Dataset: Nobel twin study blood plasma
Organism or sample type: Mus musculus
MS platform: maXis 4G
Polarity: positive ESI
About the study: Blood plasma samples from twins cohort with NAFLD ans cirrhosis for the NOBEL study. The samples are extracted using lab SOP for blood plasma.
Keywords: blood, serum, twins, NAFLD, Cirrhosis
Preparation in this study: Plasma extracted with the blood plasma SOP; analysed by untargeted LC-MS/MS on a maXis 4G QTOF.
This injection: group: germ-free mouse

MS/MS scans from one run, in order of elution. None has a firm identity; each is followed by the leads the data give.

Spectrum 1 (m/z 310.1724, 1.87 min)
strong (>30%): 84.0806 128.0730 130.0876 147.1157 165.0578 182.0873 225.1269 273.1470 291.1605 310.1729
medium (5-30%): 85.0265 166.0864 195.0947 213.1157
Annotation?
Small ions: 84.0806 C5H10N+. No confident formula. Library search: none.

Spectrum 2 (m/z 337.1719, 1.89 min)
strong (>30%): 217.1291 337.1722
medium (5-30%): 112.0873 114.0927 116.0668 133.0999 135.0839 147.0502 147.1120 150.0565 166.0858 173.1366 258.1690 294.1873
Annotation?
Small ions: 114.0927 C6H12NO+, 112.0873 C5H10N3+. No confident formula. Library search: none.

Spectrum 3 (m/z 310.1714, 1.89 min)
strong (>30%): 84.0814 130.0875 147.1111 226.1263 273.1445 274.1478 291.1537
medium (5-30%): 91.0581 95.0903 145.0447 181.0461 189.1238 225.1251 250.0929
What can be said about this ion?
Small ions: 130.0875 C6H12NO2+, 84.0814 C5H10N+. No confident formula. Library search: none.

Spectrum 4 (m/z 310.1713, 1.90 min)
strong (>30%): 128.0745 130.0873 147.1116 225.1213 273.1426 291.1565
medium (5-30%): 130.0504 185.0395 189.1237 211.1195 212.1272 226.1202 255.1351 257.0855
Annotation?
Small ions: 130.0873 C6H12NO2+. No confident formula. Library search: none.

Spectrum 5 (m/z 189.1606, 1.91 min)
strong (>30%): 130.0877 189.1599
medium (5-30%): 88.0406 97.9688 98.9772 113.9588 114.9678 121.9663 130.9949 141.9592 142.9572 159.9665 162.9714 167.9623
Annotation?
Ion formula probably C9H21N2O2+. A better scan would help confirm this. Some main peaks are unassigned, so the spectrum may be mixed.

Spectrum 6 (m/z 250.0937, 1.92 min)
strong (>30%): 136.0628 [C5H6N5+] 250.0941 [precursor]
medium (5-30%): 79.0560 84.0438 116.9638 137.0625 138.0704 145.0518 [C7H5N4+] 161.0703 162.0795 178.0840 181.9151 221.9753
weak (<5%): 130.0657
Identity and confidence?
Ion C10H12N5O3+, likely [M+H]+ of C10H11N5O3; structure open. A better scan would help confirm this. Confidence 0.71.

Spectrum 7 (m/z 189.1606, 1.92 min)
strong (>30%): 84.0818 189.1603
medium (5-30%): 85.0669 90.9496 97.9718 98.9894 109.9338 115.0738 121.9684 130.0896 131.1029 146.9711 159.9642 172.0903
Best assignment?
Ion formula probably C9H21N2O2+. A better scan would help confirm this.

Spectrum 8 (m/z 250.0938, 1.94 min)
strong (>30%): 136.0626 [C5H6N5+] 250.0956 [precursor]
weak (<5%): 137.0637
What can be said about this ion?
Ion C10H12N5O3+, likely [M+H]+ of C10H11N5O3; structure open. A better scan would help confirm this. Confidence 0.71.

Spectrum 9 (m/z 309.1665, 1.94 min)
strong (>30%): 84.0447 [C4H6NO+] 84.0819 [C5H10N+] 128.0721 [C6H10NO2+] 130.0508 [C5H8NO3+] 130.0867 [C6H12NO2+] 177.0328 189.1216 210.1113 231.0427 235.0216 273.1468 [C12H21N2O5+ (2 H2O lost)] 291.1556 [C12H23N2O6+ (H2O lost)] 309.1653 [precursor]
medium (5-30%): 76.0403 [C2H6NO2+]
Identity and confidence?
Tentatively fructosyl-lysine, NC(CCCCNCC(=O)C(O)C(O)C(O)CO)C(=O)O (C12H24N2O7, [M+H]+). Confidence 0.56.
Possible structures for C12H24N2O7 [M+H]+ (probability): 56% fructosyl-lysine, NC(CCCCNCC(=O)C(O)C(O)C(O)CO)C(=O)O | 44% something else

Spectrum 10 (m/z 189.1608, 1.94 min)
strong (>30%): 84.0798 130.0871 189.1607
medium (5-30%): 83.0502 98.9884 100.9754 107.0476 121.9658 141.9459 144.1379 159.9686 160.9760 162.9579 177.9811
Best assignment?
Ion formula probably C9H21N2O2+. A better scan would help confirm this.

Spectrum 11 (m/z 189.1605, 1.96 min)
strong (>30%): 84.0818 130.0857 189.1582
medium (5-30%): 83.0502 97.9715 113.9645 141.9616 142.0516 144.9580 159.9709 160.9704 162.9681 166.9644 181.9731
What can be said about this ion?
Small ions: 84.0818 C5H10N+. No confident formula. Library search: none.

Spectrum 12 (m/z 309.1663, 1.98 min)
strong (>30%): 84.0451 [C4H6NO+] 84.0822 [C5H10N+] 130.0517 130.0875 [C6H12NO2+] 136.0617 [C4H10NO4+] 147.1136 [C6H15N2O2+] 225.1276 231.0444 250.0951 273.1456 [C12H21N2O5+ (2 H2O lost)] 291.1559 [C12H23N2O6+ (H2O lost)] 309.1657 [precursor]
medium (5-30%): 128.0700 146.0835
Best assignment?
Tentatively fructosyl-lysine, NC(CCCCNCC(=O)C(O)C(O)C(O)CO)C(=O)O (C12H24N2O7, [M+H]+). Likely class: Carboxylic acids and derivatives. Confidence 0.56.
Possible structures for C12H24N2O7 [M+H]+ (probability): 56% fructosyl-lysine, NC(CCCCNCC(=O)C(O)C(O)C(O)CO)C(=O)O | 5% e-Fructoselysine, NC(CCCCNCC1(O)OC(CO)C(O)C1O)C(=O)O | 4% NC(CCCCNCC1(O)OCC(O)C(O)C1O)C(=O)O | 35% something else

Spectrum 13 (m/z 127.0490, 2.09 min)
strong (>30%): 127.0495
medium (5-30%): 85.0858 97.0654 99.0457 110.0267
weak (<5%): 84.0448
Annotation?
Small ions: 84.0448 C4H6NO+. No confident formula. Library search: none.

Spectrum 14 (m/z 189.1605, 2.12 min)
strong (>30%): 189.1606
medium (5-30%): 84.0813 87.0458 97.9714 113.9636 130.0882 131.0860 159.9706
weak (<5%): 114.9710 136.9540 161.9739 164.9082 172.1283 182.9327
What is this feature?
Ion formula probably C9H21N2O2+. A better scan would help confirm this.

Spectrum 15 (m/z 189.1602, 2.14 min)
strong (>30%): 130.0873 [C6H12NO2+ (C3H9N lost)] 189.1604 [precursor]
medium (5-30%): 84.0820 [C5H10N+] 85.0823 159.9727
weak (<5%): 97.9700 115.9372 118.9817 130.9677 131.9783 141.9599 145.1419 162.9657 180.9795
Which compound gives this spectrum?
Ion formula C9H21N2O2+; adduct and structure open. A better scan would help confirm this. Confidence 0.90.

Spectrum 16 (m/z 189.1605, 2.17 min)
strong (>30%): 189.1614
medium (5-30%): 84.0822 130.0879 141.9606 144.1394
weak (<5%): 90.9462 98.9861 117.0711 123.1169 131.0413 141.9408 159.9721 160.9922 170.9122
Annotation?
Ion formula C9H21N2O2+; adduct and structure open. A better scan would help confirm this.

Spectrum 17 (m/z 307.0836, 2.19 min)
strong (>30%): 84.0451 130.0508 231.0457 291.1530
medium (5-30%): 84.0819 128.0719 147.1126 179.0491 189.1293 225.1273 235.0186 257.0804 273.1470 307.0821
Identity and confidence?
Small ions: 128.0719 C6H10NO2+, 84.0819 C5H10N+, 84.0451 C4H6NO+. Tentative formulas, best first: C15H16ClN2O3+, score 0.17. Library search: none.

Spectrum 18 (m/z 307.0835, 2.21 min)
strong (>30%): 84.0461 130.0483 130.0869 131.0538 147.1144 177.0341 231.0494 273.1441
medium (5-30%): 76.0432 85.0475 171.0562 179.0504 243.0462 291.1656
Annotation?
No confident formula. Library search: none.

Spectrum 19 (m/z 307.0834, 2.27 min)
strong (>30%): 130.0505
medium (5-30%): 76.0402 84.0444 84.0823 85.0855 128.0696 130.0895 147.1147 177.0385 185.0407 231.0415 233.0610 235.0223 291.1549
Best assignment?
Small ions: 84.0444 C4H6NO+, 76.0402 C2H6NO2+. No confident formula. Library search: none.

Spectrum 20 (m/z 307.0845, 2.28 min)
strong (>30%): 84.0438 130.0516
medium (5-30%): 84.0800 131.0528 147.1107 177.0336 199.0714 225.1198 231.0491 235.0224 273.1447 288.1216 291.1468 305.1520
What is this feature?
Ion formula probably C13H15N4O3S+. A better scan would help confirm this.

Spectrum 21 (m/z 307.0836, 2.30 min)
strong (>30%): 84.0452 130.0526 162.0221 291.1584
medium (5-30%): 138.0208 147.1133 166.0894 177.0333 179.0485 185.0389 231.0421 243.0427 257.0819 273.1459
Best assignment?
Small ions: 84.0452 C4H6NO+. No confident formula. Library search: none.

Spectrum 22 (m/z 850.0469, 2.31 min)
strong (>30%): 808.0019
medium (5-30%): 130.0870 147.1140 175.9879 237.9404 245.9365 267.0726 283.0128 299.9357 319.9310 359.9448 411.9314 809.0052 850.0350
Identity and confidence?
Neutral losses: C3H6 to 808.0019. Small ions: 130.0870 C6H12NO2+. No confident formula. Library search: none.

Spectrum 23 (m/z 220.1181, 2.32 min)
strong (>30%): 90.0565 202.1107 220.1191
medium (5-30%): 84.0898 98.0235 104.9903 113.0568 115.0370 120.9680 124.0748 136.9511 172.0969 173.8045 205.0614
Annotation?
Ion formula C9H18NO5+; adduct and structure open.

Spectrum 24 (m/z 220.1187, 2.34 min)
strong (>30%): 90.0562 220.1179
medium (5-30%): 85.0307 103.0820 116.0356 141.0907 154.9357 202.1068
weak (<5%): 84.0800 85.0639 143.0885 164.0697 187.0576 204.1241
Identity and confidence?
Tentatively pantothenic acid, CC(C)(CO)C(O)C(=O)NCCC(=O)O (C9H17NO5, [M+H]+).

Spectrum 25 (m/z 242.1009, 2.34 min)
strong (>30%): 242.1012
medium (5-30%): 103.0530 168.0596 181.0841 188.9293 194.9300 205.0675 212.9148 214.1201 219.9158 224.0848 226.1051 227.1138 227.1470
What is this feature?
Ion formula C9H17NNaO5+; adduct and structure open. This ion alone may not settle the call.

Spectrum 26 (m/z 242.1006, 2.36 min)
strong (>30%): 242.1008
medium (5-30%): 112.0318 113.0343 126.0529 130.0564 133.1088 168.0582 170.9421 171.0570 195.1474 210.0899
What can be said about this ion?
Ion formula C9H17NNaO5+; adduct and structure open. This ion alone may not settle the call.

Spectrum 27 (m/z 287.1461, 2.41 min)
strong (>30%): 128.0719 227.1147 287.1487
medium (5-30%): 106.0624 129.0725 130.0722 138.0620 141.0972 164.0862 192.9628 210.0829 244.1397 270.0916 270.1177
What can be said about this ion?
No confident formula. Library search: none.

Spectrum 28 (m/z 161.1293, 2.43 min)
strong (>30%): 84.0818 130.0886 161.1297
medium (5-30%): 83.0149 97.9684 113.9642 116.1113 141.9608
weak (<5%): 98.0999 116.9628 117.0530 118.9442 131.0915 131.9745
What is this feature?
Ion formula probably C7H17N2O2+. A better scan would help confirm this.

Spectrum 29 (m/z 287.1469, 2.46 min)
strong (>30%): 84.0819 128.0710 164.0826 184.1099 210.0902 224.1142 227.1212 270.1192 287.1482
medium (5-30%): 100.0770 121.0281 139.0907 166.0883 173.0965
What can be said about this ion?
Small ions: 84.0819 C5H10N+. No confident formula. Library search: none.
